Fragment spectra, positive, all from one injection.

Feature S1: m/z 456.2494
55.0546/4
81.0746/3
83.0857/11 C6H11+
101.9456/2
126.0914/6 C7H12NO+
128.8388/3
152.0712/5 C8H10NO2+
153.0177/3
303.1706/3
313.1570/3
331.1656/100 C18H23N2O4+
332.1685/12
456.2496/21 C25H34N3O5+ precursor
Best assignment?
Tentative composition C25H34N3O5+. RT = 300 s

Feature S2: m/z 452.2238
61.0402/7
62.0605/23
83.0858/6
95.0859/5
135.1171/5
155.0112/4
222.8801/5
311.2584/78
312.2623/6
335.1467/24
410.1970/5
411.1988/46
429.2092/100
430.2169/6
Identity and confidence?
Fragments with one fitting formula: 83.0858 C6H11+, 62.0605 C2H8NO+. RT = 347 s

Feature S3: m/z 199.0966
74.0968/39
81.0338/53 C5H5O+
95.0492/30 C6H7O+
109.0285/31 C6H5O2+ (C4H10O2 lost)
113.0598/33 C6H9O2+ (C4H6O2 lost)
125.0030/12
127.0396/11 C6H7O3+ (C4H8O lost)
128.9506/59
135.9455/13
139.0389/11 C7H7O3+ (C3H8O lost)
141.0546/21 C7H9O3+ (C3H6O lost)
146.9613/38
148.9769/12
199.0967/100 C10H15O4+ precursor
What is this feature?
Tentative composition C10H15O4+. RT = 312 s.
Structure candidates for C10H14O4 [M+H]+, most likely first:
- 17% 2-[5-(methoxymethyl)furan-2-yl]-1,3-dioxane, COCc1ccc(C2OCCCO2)o1
- 83% something else

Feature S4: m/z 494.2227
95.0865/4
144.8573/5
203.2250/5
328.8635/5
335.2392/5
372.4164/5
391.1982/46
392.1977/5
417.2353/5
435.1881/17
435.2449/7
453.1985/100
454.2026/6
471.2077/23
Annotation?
Candidate ion formulas, none certain: C21H36NO12+, score 0.40. RT = 324 s

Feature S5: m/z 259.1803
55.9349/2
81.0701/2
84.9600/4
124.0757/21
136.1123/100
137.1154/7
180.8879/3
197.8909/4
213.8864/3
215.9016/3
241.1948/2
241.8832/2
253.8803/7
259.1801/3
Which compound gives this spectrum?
Candidate ion formulas, none certain: C16H23N2O+, score 0.44. Fragments with one fitting formula: 136.1123 C9H14N+, 124.0757 C7H10NO+. RT = 341 s

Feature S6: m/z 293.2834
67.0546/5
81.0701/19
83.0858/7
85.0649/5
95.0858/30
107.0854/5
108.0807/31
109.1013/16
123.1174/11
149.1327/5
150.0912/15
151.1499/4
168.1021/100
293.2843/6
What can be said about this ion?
Fragments with one fitting formula: 123.1174 C9H15+, 109.1013 C8H13+, 95.0858 C7H11+, 85.0649 C5H9O+, 83.0858 C6H11+, 81.0701 C6H9+. RT = 322 s

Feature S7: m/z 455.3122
81.0701/2
95.0855/2
110.9727/1
112.1219/1
145.0653/1
165.0916/1
323.9211/1
400.6734/2
413.2668/100 C24H38NaO4+ (C3H6 lost)
414.2704/52
415.2744/5
428.2135/1
437.3461/1
455.3135/74 C27H44NaO4+ precursor
Annotation?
Tentative composition C27H44NaO4+. RT = 325 s.
Structure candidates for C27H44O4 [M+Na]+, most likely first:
- 29% 1-O-hexadecyl 2-O-propan-2-yl benzene-1,2-dicarboxylate, CCCCCCCCCCCCCCCCOC(=O)c1ccccc1C(=O)OC(C)C
- 71% something else

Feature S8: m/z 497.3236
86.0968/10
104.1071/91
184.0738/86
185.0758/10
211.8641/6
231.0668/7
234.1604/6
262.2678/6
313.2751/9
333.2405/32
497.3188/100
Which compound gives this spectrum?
Fragments with one fitting formula: 104.1071 C5H14NO+, 86.0968 C5H12N+. Often a marker: 104.1071 (choline); isomers are possible. RT = 374 s

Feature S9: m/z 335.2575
81.0702/8 C6H9+
93.0701/7 C7H9+
123.0801/12 C8H11O+
123.1177/8 C9H15+
124.1124/30
136.0526/100 C8H8O2+•
137.0964/11 C9H13O+
149.1331/12 C11H17+
175.1483/9 C13H19+
189.1642/7 C14H21+
191.1225/7
289.2524/13 C20H33O+ (CH2O2 lost)
317.2464/60
335.2579/8 C21H35O3+ precursor
What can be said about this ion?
Tentative composition C21H35O3+. RT = 320 s.
Structure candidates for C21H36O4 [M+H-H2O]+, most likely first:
- 13% 5-(7-carboxyheptyl)-2-hexylcyclohex-3-ene-1-carboxylic acid, CCCCCCC1C=CC(CCCCCCCC(=O)O)CC1C(=O)O
- 87% something else

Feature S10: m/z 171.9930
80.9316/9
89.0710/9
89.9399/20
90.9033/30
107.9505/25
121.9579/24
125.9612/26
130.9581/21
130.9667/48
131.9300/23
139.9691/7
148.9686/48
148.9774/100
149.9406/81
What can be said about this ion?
No annotation. RT = 277 s

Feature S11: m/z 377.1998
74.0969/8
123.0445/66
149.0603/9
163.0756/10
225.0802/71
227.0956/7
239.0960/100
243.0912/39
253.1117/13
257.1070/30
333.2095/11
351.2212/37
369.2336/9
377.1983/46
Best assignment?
Mass differences fit CO2 to 333.2095. Fragments with one fitting formula: 123.0445 C7H7O2+, 74.0969 C4H12N+. RT = 381 s

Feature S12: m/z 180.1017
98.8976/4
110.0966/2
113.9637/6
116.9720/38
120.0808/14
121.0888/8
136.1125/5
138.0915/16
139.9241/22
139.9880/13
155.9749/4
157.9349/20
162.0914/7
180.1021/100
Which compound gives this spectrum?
The ion is C10H14NO2+. RT = 348 s

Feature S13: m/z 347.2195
52.9038/5
131.1725/6
134.0580/7
165.0916/27 C10H13O2+
324.2686/7
347.2198/100 C19H32NaO4+ precursor
What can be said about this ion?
Tentative composition C19H32NaO4+. RT = 369 s

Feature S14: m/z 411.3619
55.0545/5 C4H7+
69.0705/7 C5H9+
81.0701/31 C6H9+
83.0857/8 C6H11+
93.0700/6 C7H9+
95.0856/26 C7H11+
107.0850/8 C8H11+
109.1013/7 C8H13+
133.0652/11 C9H9O+
135.1166/7 C10H15+
175.1122/6 C12H15O+
267.2097/7
387.4289/7
411.3648/100 C29H47O+ precursor
Identity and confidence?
Tentative composition C29H47O+. RT = 339 s.
Structure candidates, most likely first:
- 15% Stigmasta-3,5-dien-7-one, CCC(CCC(C)C1CCC2C3C(=O)C=C4C=CCCC4(C)C3CCC12C)C(C)C as [M+H]+
- 4% C=C1CC2CCC3(C)C4CCC5(C)C(C(C)CCCC(C)C)CCC5C4CC23C1=O as [M+H]+
- 3% CCC(CCC(C)C1CCC2C3C(=O)C=C4CC(O)CCC4(C)C3CCC12C)C(C)C as [M+H-H2O]+
- 78% something else

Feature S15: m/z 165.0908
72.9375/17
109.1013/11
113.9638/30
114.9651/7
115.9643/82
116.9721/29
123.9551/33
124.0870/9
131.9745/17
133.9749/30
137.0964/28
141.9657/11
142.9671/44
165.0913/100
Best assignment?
The ion is C10H13O2+. Possibly formed in the source. Some main peaks are unassigned, so the spectrum may be mixed. RT = 372 s

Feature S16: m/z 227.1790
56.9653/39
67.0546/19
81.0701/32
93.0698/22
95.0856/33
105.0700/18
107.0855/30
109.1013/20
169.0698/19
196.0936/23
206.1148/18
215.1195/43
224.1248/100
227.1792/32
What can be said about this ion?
Fragments with one fitting formula: 109.1013 C8H13+, 107.0855 C8H11+, 105.0700 C8H9+, 95.0856 C7H11+, 93.0698 C7H9+, 81.0701 C6H9+, 67.0546 C5H7+. RT = 324 s

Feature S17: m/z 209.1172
57.0703/7 C4H9+
84.9595/2
117.9597/5
121.0284/3 C7H5O2+ (C5H12O lost)
135.0442/19 C8H7O2+ (C4H10O lost)
135.1168/1
139.0391/35 C7H7O3+ (C5H10 lost)
149.0597/2
153.0547/50 C8H9O3+ (C4H8 lost)
185.9274/6
186.9361/1
186.9652/4
203.9386/18
209.1175/100 C12H17O3+ precursor
Annotation?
Likely formula C12H16O3 ([M+H]+, ion C12H17O3+). RT = 314 s

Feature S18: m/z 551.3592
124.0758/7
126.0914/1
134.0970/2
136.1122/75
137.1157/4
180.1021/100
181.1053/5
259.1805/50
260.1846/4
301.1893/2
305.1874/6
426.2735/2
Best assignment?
Fragments with one fitting formula: 136.1122 C9H14N+, 124.0758 C7H10NO+. RT = 339 s

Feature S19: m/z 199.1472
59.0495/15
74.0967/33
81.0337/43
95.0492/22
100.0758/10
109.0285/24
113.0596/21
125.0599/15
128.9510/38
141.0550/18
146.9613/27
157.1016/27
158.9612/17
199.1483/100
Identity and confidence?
Tentative composition C15H19+. This spectrum alone may not be enough to confirm it. Some main peaks are unassigned, so the spectrum may be mixed. RT = 324 s

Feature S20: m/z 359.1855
95.0855/5 C7H11+
107.0496/3
121.1016/5 C9H13+
123.0443/100 C7H7O2+
124.0474/3
130.9705/2
137.0238/4 C7H5O3+
137.0596/3
139.0387/5 C7H7O3+
149.0601/42 C9H9O2+
163.0756/18 C10H11O2+
249.1502/22
267.9171/4
341.2861/3
What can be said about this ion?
[M+H]+ of C21H26O5, probably Malabaricone C, O=C(CCCCCCCCc1ccc(O)c(O)c1)c1c(O)cccc1O. Likely class: Organooxygen compounds. RT = 360 s.
Structure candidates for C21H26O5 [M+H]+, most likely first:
- 72% Malabaricone C, O=C(CCCCCCCCc1ccc(O)c(O)c1)c1c(O)cccc1O
- 28% something else

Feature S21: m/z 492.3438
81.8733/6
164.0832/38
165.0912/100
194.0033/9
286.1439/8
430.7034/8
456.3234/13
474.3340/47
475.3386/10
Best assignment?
Mass differences fit H2O to 474.3340, 2 H2O to 456.3234. RT = 332 s

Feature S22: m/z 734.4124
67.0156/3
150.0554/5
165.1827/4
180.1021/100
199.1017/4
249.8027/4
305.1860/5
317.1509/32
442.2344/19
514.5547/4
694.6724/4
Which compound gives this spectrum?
Candidate ion formulas, none certain: C34H67NNaO10P2+, score 0.21. RT = 305 s

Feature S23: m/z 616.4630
57.0340/12 C3H5O+
59.0497/100 C3H7O+
87.0446/2
90.9957/2
92.0126/2
115.0754/5 C6H11O2+
117.0912/39 C6H13O2+
175.1332/15 C9H19O3+
233.1744/4 C12H25O4+
283.1171/2
342.3671/2
447.3494/3
What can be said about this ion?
[M+NH4]+ of C30H62O11, probably PPG (10), CC(O)COC(C)COC(C)COC(C)COC(C)COC(C)COC(C)COC(C)COC(C)COC(C)CO. Likely class: Organooxygen compounds. RT = 315 s.
Structure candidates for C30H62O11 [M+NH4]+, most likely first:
- 81% PPG (10), CC(O)COC(C)COC(C)COC(C)COC(C)COC(C)COC(C)COC(C)COC(C)COC(C)CO
- 6% CC(O)COC(C)COC(C)COC(C)COC(C)COCC(C)OCC(C)OCC(C)OCC(C)OCC(C)O
- 13% something else

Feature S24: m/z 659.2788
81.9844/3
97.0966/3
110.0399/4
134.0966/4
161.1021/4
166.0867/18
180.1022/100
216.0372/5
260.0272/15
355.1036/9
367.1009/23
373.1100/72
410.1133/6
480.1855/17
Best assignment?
Candidate ion formulas, none certain: C26H48N2O15P+, score 0.09. RT = 310 s

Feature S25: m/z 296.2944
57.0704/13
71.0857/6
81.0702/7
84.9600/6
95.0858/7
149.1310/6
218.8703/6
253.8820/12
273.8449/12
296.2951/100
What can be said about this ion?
Tentative composition C19H38NO+. RT = 372 s

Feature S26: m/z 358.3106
81.0702/26 C6H9+
93.0705/8 C7H9+
95.0858/36 C7H11+
107.0858/21 C8H11+
109.1014/25 C8H13+
121.1010/12 C9H13+
123.0439/9
135.1169/30 C10H15+
149.1328/31 C11H17+
159.1174/8 C12H15+
177.1275/10 C12H17O+
323.2752/38 C24H35+ (H2O + NH3 lost)
341.2861/48
358.3129/100 C24H40NO+ precursor
Best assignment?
The ion is C24H40NO+. Likely class: Steroids and steroid derivatives. RT = 362 s

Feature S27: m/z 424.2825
69.0702/5 C5H9+
81.0700/5 C6H9+
84.0812/6 C5H10N+
93.9623/4
119.0860/5 C9H11+
165.0916/19 C10H13O2+
252.2691/100 C17H34N+
270.2798/40 C17H36NO+
293.1949/5
320.2953/11
406.2729/20 C20H41NO5P+ (H2O lost)
424.2832/28 C20H43NO6P+ precursor
What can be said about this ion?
Likely formula C20H42NO6P ([M+H]+, ion C20H43NO6P+). Likely class: Glycerophospholipids. RT = 360 s

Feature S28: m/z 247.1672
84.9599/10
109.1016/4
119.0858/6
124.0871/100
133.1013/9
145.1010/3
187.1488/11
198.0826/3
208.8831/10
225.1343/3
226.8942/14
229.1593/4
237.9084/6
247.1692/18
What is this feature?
Tentative composition C16H23O2+. RT = 321 s

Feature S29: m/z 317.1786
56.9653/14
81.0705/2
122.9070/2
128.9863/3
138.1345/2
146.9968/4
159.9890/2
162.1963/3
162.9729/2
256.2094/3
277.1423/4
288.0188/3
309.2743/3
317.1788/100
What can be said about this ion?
Fragments with one fitting formula: 81.0705 C6H9+. RT = 289 s

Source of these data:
Source: Homo sapiens
Instrument: Q Exactive
This injection: method: C18 RP-UHPLC Q Exactive positive; material: feces
Project: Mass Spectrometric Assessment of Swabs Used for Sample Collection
